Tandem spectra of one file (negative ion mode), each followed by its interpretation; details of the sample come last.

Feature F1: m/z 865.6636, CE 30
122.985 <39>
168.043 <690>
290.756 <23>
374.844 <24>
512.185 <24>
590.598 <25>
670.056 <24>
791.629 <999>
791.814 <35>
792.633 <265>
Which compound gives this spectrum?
Tentatively the lipid SM 39:0;O4 (C44H91N2O8P, [M+CH3COO]-). Estimated probability 0.75. Eluted at 14.7 min.
Peak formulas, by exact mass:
- 168.043 = C4H11NO4P-
- 791.629 = C43H88N2O8P- (C3H6O2 lost)

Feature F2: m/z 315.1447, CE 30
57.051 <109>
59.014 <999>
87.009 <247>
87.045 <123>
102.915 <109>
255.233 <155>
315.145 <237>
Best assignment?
The ion is C15H23O7-. A better scan would help confirm this. Estimated probability 0.93. Eluted at 14.7 min.
Peak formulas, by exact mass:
- 59.014 = C2H3O2-
- 87.009 = C3H3O3-
- 87.045 = C4H7O2-
- 315.145 = precursor

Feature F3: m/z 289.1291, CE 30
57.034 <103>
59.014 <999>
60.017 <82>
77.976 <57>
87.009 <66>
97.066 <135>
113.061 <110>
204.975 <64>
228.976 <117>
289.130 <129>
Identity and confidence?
Ion formula probably C13H21O7-. Estimated probability 0.80. The spectrum may be mixed. Eluted at 14.7 min.
Peak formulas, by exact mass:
- 57.034 = C3H5O-
- 59.014 = C2H3O2-
- 87.009 = C3H3O3-
- 97.066 = C6H9O-
- 113.061 = C6H9O2-
- 289.130 = precursor

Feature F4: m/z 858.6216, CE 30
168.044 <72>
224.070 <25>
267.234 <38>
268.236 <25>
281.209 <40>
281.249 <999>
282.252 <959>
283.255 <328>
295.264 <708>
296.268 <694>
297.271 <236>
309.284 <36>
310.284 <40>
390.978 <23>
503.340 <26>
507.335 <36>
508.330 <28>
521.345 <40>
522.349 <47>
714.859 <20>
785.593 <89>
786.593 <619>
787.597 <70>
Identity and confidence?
Ion formula probably C47H89NO10P-. Eluted at 14.7 min.

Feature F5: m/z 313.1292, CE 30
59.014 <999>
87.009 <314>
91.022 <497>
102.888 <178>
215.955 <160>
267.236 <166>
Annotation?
Ion formula probably C15H21O7-. A better scan would help confirm this. Estimated probability 0.71. The spectrum may be mixed. Eluted at 14.7 min.
Peak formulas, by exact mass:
- 59.014 = C2H3O2-
- 87.009 = C3H3O3-

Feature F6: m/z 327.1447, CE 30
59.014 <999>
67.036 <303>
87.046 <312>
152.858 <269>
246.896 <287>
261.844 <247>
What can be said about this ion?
Ion formula probably C16H23O7-. A better scan would help confirm this. Estimated probability 0.81. The spectrum may be mixed. Eluted at 14.7 min.
Peak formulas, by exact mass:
- 59.014 = C2H3O2-
- 87.046 = C4H7O2-

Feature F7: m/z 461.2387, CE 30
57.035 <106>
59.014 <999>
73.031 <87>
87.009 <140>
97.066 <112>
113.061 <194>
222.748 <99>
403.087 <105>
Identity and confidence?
Ion formula probably C22H37O10-. Estimated probability 0.71. Eluted at 14.7 min.
Peak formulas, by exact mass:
- 57.035 = C3H5O-
- 59.014 = C2H3O2-
- 87.009 = C3H3O3-
- 97.066 = C6H9O-
- 113.061 = C6H9O2-

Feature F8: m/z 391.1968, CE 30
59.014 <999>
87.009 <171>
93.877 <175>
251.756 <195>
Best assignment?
Ion formula probably C18H31O9-. Estimated probability 0.84. The spectrum may be mixed. Eluted at 14.7 min.
Peak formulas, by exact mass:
- 59.014 = C2H3O2-
- 87.009 = C3H3O3-

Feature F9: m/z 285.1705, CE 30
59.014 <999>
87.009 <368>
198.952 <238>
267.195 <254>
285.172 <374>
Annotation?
Ion formula probably C15H25O5-. Estimated probability 0.62. The spectrum may be mixed. Eluted at 14.7 min.
Peak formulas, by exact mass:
- 59.014 = C2H3O2-
- 87.009 = C3H3O3-
- 285.172 = precursor

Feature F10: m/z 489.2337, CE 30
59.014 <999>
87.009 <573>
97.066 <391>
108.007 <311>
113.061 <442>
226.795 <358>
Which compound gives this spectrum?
Ion formula probably C23H37O11-. Estimated probability 0.62. The spectrum may be mixed. Eluted at 14.7 min.
Peak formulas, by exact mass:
- 59.014 = C2H3O2-
- 87.009 = C3H3O3-
- 97.066 = C6H9O-
- 113.061 = C6H9O2-

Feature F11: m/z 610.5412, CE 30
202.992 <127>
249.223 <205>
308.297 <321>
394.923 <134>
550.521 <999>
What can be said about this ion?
Likely the lipid Cer 35:1;O2 (C35H69NO3, [M+CH3COO]-). Estimated probability 0.81. Eluted at 14.7 min.
Peak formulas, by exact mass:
- 550.521 = C35H68NO3- (C2H4O2 lost)

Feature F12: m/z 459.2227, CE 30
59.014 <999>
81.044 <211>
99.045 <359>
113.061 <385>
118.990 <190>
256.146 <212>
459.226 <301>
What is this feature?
Ion formula probably C22H35O10-. This ion alone may not settle the call. Estimated probability 0.68. The spectrum may be mixed. Eluted at 14.7 min.
Peak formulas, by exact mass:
- 59.014 = C2H3O2-
- 99.045 = C5H7O2-
- 113.061 = C6H9O2-
- 459.226 = precursor

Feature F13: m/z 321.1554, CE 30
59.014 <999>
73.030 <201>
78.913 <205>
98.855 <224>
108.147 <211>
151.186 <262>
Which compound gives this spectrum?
The ion is C14H25O8-. A better scan would help confirm this. Estimated probability 0.94. Eluted at 14.7 min.
Peak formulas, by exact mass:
- 59.014 = C2H3O2-
- 73.030 = C3H5O2-

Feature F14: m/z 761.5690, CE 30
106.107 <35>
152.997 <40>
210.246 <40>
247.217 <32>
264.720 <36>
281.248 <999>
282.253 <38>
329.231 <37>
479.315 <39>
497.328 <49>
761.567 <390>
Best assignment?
Ion formula probably C42H82O9P-. Eluted at 14.7 min.
Peak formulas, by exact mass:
- 281.248 = C18H33O2-
- 761.567 = precursor

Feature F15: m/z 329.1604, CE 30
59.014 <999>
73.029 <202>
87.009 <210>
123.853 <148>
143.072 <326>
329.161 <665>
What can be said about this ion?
The ion is C16H25O7-. A better scan would help confirm this. Estimated probability 0.94. Eluted at 14.7 min.
Peak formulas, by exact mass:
- 59.014 = C2H3O2-
- 73.029 = C3H5O2-
- 87.009 = C3H3O3-
- 143.072 = C7H11O3-
- 329.161 = precursor

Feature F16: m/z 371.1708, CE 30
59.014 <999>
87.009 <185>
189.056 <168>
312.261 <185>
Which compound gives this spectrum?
Ion formula probably C18H27O8-. Estimated probability 0.64. The spectrum may be mixed. Eluted at 14.7 min.
Peak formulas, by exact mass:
- 59.014 = C2H3O2-
- 87.009 = C3H3O3-
- 189.056 = C11H9O3-

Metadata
Species: Caenorhabditis elegans
Acquired on: Thermo Orbitrap ID-X Tribrid
Method: negative mode lipidomics, C18
Time: day 1 adult
Genotype: osm-8(dr170) mutant
Medium: NGM plates with OP50, 51 mM NaCl
Material: whole worms (day 1 adults)
Run details: sample source: C.Elegans tissue
Dataset: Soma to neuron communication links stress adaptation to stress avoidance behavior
